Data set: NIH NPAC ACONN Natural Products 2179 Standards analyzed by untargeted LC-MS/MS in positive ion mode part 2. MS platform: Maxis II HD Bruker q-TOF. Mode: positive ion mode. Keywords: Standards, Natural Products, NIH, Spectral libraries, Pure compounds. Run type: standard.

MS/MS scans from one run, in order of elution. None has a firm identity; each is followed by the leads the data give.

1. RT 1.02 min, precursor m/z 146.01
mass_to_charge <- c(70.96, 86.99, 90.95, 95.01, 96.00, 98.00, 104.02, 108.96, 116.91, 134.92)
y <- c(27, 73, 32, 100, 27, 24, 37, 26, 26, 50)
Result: Likely inorganic or metal-containing ion. This scan alone may not settle the call. Estimated probability 0.72.

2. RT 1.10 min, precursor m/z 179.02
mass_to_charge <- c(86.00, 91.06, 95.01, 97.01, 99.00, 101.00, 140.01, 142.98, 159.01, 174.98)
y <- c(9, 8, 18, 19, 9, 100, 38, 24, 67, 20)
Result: Best ion formula, uncertain: C4H12NaO2S2+. This scan alone may not settle the call.

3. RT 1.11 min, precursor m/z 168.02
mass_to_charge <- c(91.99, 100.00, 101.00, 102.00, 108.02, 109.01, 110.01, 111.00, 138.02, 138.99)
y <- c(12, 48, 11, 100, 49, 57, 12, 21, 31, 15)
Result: Likely magnesium adduct ion: MgC5H8N2OS+. Estimated probability 0.67.

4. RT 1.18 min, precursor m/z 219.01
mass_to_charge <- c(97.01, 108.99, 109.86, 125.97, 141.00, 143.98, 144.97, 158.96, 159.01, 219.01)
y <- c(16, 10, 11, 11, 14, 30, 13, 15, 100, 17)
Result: Likely inorganic or metal-containing ion. This scan alone may not settle the call. Estimated probability 0.73.

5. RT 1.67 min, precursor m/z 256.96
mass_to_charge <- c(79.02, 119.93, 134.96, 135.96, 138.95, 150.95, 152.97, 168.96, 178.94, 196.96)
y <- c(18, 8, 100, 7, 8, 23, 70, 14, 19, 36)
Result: Likely inorganic or metal-containing ion. Estimated probability 0.80.

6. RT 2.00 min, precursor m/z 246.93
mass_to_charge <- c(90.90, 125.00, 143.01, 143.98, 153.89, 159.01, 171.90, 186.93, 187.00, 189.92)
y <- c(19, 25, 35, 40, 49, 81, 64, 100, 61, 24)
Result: Likely inorganic or metal-containing ion. This scan alone may not settle the call. Estimated probability 0.77.

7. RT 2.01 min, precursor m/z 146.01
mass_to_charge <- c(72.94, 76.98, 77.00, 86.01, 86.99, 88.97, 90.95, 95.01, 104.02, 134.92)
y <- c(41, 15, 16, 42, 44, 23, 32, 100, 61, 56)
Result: Likely inorganic or metal-containing ion. This scan alone may not settle the call. Estimated probability 0.76.

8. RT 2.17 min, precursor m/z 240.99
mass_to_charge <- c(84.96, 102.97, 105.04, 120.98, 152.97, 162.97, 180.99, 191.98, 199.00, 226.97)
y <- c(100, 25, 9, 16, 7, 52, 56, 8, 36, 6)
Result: Likely inorganic or metal-containing ion. Estimated probability 0.80.

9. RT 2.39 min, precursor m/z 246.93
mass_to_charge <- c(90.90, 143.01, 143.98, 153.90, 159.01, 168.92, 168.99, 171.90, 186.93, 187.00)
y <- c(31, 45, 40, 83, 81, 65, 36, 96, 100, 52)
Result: Likely inorganic or metal-containing ion. This scan alone may not settle the call. Estimated probability 0.69.

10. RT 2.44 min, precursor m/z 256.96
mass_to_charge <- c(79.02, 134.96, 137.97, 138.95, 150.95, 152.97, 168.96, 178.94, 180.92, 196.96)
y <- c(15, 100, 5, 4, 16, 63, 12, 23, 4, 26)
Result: Likely inorganic or metal-containing ion. Estimated probability 0.80.

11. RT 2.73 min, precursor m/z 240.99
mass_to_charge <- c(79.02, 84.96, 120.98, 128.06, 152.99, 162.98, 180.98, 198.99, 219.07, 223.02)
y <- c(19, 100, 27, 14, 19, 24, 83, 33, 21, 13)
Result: Likely inorganic or metal-containing ion. This scan alone may not settle the call. Estimated probability 0.76.

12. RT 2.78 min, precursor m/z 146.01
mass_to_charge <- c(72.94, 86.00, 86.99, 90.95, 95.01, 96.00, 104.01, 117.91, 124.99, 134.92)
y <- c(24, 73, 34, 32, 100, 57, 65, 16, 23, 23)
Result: Likely inorganic or metal-containing ion. This scan alone may not settle the call. Estimated probability 0.69.

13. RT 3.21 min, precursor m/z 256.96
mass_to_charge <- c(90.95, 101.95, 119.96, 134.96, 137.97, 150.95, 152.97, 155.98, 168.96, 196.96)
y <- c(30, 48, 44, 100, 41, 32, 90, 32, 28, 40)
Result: Likely inorganic or metal-containing ion. Estimated probability 0.80.

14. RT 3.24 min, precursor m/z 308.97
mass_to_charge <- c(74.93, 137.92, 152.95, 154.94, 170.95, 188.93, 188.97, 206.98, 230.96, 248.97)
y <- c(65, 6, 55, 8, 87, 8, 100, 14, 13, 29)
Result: Likely inorganic or metal-containing ion. Estimated probability 0.80.

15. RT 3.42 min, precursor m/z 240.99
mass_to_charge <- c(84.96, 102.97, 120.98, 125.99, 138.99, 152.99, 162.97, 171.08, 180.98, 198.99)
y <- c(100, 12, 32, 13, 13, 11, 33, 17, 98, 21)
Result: Best ion formula, uncertain: C7H7FN2NaOS2+. Estimated probability 0.51.

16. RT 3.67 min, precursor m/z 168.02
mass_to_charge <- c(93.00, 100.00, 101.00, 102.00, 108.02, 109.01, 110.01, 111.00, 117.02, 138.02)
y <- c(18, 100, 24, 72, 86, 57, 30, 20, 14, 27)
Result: Likely magnesium adduct ion: MgC5H8N2OS+. Estimated probability 0.67.

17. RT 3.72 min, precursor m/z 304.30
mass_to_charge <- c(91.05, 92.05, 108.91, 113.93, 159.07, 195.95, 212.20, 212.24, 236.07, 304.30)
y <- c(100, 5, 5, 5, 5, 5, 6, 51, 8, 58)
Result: Composition C21H38N+; not identified further. This scan alone may not settle the call. Estimated probability 0.91.

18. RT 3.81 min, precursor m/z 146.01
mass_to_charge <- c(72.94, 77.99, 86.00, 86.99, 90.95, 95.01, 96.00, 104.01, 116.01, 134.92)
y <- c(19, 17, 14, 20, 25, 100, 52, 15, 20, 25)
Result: Likely inorganic or metal-containing ion. This scan alone may not settle the call. Estimated probability 0.75.

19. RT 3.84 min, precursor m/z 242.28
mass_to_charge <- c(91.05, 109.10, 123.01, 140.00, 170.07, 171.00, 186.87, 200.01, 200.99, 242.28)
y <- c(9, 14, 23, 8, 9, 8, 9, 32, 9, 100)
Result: Best ion formula, uncertain: C16H36N+. This scan alone may not settle the call.

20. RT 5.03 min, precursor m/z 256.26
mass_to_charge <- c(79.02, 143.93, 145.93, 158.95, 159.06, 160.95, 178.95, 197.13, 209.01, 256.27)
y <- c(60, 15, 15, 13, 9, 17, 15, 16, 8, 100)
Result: Best ion formula, uncertain: C16H34NO+. This scan alone may not settle the call.

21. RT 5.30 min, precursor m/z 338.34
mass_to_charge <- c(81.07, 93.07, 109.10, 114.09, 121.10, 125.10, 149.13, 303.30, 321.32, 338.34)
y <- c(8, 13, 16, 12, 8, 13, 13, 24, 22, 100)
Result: A weak lead: FA 22:1 amide, C22H43NO, [M+H]+. Estimated probability 0.59.

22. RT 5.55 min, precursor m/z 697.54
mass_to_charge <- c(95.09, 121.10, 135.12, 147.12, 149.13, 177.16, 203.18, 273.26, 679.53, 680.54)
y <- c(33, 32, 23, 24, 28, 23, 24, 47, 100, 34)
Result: Best ion formula, uncertain: C44H73O6+. Estimated probability 0.77.
Candidates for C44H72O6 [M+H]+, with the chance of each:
0.14 C=C(C)C1CCC2(C(=O)OCCCCCCCC)CCC3(C)C(CCC4C5(C)CCC(OC(=O)CC(C)(C)C(=O)O)C(C)(C)C5CCC43C)C12
0.05 C=C(C)C1CCC2(C(=O)OCCCCCCCCCCC(=O)OC)CCC3(C)C(CCC4C5(C)CCC(OC(C)=O)C(C)(C)C5CCC43C)C12
0.81 not listed

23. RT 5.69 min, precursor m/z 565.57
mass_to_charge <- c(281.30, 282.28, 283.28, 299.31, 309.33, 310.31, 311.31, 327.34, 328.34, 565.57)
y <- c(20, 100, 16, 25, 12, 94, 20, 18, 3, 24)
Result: Likely N-[2-(hexadecanoylamino)ethyl]octadecanamide, CCCCCCCCCCCCCCCCCC(=O)NCCNC(=O)CCCCCCCCCCCCCCC or a close isomer (C36H72N2O2, [M+H]+). Class: Fatty Acyls. Estimated probability 0.73.
Candidates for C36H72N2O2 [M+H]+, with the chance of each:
0.73 N-[2-(hexadecanoylamino)ethyl]octadecanamide, CCCCCCCCCCCCCCCCCC(=O)NCCNC(=O)CCCCCCCCCCCCCCC
0.27 not listed

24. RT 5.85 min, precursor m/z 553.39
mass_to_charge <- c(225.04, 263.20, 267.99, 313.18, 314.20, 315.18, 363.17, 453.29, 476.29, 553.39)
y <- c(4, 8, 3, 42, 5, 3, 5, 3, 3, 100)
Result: [M+Na]+ of C33H54O5; a weak lead is vitamin e succinate, Cc1c(C)c2c(c(C)c1OC(=O)CCC(=O)O)CCC(C)(CCCC(C)CCCC(C)CCCC(C)C)O2 or something close to it. This scan alone may not settle the call. Estimated probability 0.57.
Candidates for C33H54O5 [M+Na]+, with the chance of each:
0.57 vitamin e succinate, Cc1c(C)c2c(c(C)c1OC(=O)CCC(=O)O)CCC(C)(CCCC(C)CCCC(C)CCCC(C)C)O2
0.03 CC(=O)Oc1c(C)c(C)c2c(c1C)CC(OC(C)=O)C(C)(CCCC(C)CCCC(C)CCCC(C)C)O2
0.03 CC(=O)OCC(=O)Oc1c(C)c(C)c2c(c1C)CCC(C)(CCCC(C)CCCC(C)CCCC(C)C)O2
0.37 not listed

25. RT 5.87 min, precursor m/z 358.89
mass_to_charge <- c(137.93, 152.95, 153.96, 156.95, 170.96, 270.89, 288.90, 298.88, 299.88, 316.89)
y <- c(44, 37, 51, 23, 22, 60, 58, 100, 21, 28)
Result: Likely inorganic or metal-containing ion. This scan alone may not settle the call. Estimated probability 0.75.

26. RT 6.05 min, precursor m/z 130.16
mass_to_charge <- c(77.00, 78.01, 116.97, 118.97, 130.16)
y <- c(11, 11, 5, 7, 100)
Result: Best ion formula, uncertain: C8H20N+.

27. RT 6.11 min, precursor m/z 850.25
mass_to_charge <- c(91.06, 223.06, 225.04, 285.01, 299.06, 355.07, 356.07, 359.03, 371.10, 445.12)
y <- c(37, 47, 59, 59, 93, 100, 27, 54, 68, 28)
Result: Likely siloxane background ion. Estimated probability 0.95.

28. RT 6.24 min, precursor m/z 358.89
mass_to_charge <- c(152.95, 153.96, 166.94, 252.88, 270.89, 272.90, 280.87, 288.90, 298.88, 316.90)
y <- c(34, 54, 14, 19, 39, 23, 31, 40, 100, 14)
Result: Likely inorganic or metal-containing ion. This scan alone may not settle the call. Estimated probability 0.70.

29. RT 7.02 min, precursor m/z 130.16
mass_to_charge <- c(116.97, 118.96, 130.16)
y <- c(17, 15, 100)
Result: Best ion formula, uncertain: C8H20N+.

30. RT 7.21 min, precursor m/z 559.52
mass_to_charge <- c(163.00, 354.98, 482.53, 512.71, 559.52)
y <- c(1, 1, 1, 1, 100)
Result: Composition C34H68N2NaO2+; not identified further. This ion alone may not settle the call.

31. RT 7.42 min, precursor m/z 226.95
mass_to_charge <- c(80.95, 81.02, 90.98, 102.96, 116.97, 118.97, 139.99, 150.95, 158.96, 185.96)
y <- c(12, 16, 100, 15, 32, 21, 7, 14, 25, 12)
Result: Likely salt cluster ion: C3HO4F3Na3+. This scan alone may not settle the call. Estimated probability 0.95.

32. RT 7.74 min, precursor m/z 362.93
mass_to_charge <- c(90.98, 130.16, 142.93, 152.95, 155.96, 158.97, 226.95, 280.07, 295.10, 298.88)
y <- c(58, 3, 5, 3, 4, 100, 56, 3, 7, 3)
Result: Likely inorganic or metal-containing ion. Estimated probability 0.80.

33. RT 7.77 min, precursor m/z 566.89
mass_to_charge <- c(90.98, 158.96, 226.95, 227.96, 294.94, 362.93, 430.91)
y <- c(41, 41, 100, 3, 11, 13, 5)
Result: Likely inorganic or metal-containing ion. Estimated probability 0.80.

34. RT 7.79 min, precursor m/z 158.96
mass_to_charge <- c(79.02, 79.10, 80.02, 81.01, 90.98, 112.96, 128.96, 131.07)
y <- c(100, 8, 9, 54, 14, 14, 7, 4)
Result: Likely inorganic or metal-containing ion. This scan alone may not settle the call. Estimated probability 0.57.
